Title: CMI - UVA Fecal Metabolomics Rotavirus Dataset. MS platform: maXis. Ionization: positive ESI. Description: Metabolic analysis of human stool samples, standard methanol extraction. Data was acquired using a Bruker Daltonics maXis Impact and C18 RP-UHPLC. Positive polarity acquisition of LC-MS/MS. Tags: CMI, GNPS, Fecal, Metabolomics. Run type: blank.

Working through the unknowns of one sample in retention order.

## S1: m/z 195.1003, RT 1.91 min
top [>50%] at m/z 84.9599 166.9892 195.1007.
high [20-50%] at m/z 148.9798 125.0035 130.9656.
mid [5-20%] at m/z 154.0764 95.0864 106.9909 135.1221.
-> Low-mass fragments fit 95.0864 C7H11+.

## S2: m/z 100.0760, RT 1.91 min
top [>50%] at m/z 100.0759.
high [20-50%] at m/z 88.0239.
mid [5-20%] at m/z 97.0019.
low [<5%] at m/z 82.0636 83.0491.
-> The ion is C5H10NO+.

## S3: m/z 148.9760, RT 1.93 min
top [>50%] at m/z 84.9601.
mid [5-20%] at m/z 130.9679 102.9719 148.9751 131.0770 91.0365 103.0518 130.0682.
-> Likely calcium adduct ion: CaC2H5O5+. Confidence 0.74.

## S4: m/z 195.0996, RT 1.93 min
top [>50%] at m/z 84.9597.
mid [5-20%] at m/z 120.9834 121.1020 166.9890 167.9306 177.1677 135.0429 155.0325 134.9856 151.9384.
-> No annotation.

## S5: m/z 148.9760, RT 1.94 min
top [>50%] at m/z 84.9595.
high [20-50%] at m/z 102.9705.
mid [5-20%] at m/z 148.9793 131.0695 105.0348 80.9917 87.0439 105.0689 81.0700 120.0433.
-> Likely iron adduct ion: FeC2H7NO3+. Confidence 0.96.

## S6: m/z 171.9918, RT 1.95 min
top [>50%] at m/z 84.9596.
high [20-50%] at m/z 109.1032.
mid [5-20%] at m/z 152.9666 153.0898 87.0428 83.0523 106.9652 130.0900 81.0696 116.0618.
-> Unassigned.

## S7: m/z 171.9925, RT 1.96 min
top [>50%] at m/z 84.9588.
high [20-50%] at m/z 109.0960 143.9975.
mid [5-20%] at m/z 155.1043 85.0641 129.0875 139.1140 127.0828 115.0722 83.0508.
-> Losses from the precursor: CO to 143.9975.

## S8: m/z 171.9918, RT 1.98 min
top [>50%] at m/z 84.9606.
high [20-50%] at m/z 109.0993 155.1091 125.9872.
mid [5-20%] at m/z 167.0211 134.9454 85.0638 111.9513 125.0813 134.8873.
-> Losses from the precursor: CH2O2 to 125.9872.

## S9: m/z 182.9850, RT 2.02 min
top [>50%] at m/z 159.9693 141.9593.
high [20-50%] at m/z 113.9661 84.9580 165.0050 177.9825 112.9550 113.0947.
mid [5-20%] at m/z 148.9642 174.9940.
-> Reads as inorganic or metal-containing ion. Confidence 0.65.

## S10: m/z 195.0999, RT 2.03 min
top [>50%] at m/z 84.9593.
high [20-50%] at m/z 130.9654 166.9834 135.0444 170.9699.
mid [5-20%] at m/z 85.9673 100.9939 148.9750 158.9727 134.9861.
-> Best ion formula, uncertain: C9H16NaO3+. This ion alone may not settle the call. Some main peaks are unassigned, so the spectrum may be mixed.

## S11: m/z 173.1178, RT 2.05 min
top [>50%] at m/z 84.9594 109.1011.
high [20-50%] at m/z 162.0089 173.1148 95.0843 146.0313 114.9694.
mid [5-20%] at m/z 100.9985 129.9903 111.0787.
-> Ion C9H17O3+, likely [M+H]+ of C9H16O3; structure open. Some main peaks are unassigned, so the spectrum may be mixed.

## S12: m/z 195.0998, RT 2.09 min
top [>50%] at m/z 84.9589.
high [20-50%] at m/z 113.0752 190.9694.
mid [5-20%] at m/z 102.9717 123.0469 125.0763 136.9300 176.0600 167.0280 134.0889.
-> Best ion formula, uncertain: C9H16NaO3+. This ion alone may not settle the call. Some main peaks are unassigned, so the spectrum may be mixed.

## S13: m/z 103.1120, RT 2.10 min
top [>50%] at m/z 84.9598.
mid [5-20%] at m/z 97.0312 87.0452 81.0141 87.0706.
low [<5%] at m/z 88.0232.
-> Best ion formula, uncertain: C6H15O+. Some main peaks are unassigned, so the spectrum may be mixed.

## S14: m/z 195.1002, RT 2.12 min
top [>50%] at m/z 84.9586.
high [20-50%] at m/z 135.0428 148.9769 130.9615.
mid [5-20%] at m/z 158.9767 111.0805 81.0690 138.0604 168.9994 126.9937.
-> Best ion formula, uncertain: C9H16NaO3+. This ion alone may not settle the call. Some main peaks are unassigned, so the spectrum may be mixed.

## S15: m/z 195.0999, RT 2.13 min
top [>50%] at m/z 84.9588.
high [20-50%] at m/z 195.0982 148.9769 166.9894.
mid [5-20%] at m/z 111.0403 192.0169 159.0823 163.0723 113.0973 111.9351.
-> Losses from the precursor: CH4O to 163.0723. Low-mass fragments fit 113.0973 C7H13O+.
